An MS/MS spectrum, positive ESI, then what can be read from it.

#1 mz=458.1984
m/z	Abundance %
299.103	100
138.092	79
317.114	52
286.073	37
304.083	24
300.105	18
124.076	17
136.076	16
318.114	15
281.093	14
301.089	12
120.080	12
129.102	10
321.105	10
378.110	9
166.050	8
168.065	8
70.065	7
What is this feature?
Best ion formula, uncertain: C23H28N3O7+. A better scan would help confirm this. RT = 3.2 min

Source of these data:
Organism: Homo sapiens
Instrument: maXis
Preparation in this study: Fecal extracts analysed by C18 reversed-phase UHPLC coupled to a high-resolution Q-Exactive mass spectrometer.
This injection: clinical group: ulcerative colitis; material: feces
Title: IBD Severity Part 2 Human Samples
Keywords: Human, IBD, Fecal, Serum
